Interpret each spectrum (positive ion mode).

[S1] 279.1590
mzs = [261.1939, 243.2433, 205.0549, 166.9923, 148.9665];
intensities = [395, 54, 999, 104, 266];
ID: Composition C16H23O4+; not identified further. This scan alone may not settle the call. Much of the strong signal is not assigned to this ion. RT = 1645 s

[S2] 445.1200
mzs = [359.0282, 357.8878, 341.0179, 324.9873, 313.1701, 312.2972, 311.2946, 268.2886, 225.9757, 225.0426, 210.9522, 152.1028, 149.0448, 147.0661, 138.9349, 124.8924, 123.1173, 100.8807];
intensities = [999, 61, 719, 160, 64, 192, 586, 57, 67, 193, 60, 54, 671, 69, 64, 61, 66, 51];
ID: Likely siloxane background ion. RT = 1585 s

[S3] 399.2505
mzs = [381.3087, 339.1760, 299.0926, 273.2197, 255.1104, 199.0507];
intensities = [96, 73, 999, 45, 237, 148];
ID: Composition C18H40O7P+; not identified further. This scan alone may not settle the call. Much of the strong signal is not assigned to this ion. RT = 1497 s

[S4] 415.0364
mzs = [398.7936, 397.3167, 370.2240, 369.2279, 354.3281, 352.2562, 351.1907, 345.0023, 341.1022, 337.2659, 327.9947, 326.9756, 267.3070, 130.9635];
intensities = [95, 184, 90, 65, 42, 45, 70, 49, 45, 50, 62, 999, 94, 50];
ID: Likely inorganic or metal-containing ion. This scan alone may not settle the call. RT = 1584 s

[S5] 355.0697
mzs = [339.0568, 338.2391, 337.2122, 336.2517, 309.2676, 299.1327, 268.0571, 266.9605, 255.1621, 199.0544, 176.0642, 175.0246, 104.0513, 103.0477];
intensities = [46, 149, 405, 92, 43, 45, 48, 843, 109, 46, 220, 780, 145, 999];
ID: Likely siloxane background ion. This scan alone may not settle the call. RT = 1611 s

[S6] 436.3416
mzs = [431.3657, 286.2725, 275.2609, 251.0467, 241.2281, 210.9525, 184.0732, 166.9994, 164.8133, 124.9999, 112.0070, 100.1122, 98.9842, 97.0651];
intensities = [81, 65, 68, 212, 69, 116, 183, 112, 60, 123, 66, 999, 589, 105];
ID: Fragments with one fitting formula: 100.1122 C6H14N+, 97.0651 C6H9O+. No confident formula. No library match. RT = 1493 s

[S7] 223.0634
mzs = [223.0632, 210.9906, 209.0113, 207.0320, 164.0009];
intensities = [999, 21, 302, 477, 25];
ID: Likely siloxane background ion. RT = 1553 s

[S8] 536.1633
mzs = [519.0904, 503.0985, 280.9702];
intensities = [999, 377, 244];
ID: Likely siloxane background ion. This scan alone may not settle the call. RT = 1594 s

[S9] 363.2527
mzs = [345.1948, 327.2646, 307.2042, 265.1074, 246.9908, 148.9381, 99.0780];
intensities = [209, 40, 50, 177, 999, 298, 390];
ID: Composition C22H35O4+; not identified further. This scan alone may not settle the call. Much of the strong signal is not assigned to this ion. RT = 1550 s

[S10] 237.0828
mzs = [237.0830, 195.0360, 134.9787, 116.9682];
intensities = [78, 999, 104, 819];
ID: Probably not a sample metabolite as such: calcium adduct ion, CaC8H21O3S+. RT = 1571 s

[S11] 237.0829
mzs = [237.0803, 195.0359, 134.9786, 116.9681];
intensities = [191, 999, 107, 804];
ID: Probably not a sample metabolite as such: calcium adduct ion, CaC8H21O3S+. RT = 1633 s

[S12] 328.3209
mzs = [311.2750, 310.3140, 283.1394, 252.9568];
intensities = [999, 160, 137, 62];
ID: Best ion formula, uncertain: C20H42NO2+. Much of the strong signal is not assigned to this ion. RT = 1585 s

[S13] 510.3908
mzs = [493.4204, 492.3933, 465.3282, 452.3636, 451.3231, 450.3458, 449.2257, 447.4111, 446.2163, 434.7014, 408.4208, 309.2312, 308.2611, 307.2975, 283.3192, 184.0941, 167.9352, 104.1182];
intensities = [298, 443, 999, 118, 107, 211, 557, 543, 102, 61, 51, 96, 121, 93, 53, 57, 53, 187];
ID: Composition C26H57NO6P+; not identified further. This scan alone may not settle the call. Much of the strong signal is not assigned to this ion. RT = 1553 s

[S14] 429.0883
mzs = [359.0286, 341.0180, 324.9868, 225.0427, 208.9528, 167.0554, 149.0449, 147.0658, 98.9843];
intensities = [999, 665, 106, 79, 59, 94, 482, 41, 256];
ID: Likely siloxane background ion. RT = 1590 s

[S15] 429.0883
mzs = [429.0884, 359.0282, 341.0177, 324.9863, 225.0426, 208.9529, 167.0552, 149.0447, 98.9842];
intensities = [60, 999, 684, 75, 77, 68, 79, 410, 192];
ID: Likely siloxane background ion. RT = 1650 s

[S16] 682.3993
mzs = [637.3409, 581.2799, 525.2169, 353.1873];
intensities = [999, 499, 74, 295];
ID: Mass differences fit C2H7N to 637.3409. No confident formula. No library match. RT = 1505 s

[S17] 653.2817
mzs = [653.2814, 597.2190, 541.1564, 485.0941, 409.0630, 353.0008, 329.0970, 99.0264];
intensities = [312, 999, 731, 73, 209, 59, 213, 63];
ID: Mass differences fit C4H8 to 597.2190. Formula candidates: C36H42N2NaO8+ 0.18. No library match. RT = 1573 s

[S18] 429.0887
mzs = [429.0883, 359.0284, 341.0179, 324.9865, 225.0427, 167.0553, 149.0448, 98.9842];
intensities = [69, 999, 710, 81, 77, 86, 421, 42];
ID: Likely siloxane background ion. RT = 1522 s

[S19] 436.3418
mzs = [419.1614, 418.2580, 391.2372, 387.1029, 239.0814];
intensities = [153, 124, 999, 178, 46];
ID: Best ion formula, uncertain: C26H46NO4+. This scan alone may not settle the call. Much of the strong signal is not assigned to this ion. RT = 1630 s

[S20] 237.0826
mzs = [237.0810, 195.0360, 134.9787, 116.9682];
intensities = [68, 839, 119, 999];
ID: Probably not a sample metabolite as such: calcium adduct ion, CaC8H21O3S+. RT = 1510 s

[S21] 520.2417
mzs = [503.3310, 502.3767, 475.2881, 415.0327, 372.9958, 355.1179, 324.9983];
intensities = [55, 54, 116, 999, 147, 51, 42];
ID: Likely siloxane background ion. This scan alone may not settle the call. RT = 1613 s

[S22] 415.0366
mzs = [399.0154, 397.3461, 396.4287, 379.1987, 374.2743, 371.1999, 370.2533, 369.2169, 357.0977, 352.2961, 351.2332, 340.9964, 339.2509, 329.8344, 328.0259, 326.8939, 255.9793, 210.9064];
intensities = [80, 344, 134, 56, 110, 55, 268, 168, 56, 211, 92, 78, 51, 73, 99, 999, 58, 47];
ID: Likely inorganic or metal-containing ion. This scan alone may not settle the call. RT = 1647 s

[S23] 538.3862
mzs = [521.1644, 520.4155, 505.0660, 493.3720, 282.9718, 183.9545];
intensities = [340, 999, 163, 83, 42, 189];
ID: Composition C27H57NO7P+; not identified further. This scan alone may not settle the call. Much of the strong signal is not assigned to this ion. RT = 1527 s

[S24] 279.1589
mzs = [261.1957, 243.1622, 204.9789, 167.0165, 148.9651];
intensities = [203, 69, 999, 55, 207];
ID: Composition C16H23O4+; not identified further. This scan alone may not settle the call. Much of the strong signal is not assigned to this ion. RT = 1485 s

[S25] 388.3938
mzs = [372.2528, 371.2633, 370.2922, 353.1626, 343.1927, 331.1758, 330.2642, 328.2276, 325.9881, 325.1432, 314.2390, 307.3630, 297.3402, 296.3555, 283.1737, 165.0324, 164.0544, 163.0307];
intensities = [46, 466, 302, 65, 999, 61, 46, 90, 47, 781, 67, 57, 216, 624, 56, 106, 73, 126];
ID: Composition C27H50N+; not identified further. This scan alone may not settle the call. RT = 1639 s

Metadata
Source: Mus musculus
MS platform: LTQ Orbitrap Velos
Study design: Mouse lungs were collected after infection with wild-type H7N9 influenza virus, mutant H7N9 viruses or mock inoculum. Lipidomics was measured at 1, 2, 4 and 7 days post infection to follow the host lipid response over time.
Material: lung
Method: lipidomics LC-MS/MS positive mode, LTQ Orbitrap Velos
Time: 1 days
Dataset: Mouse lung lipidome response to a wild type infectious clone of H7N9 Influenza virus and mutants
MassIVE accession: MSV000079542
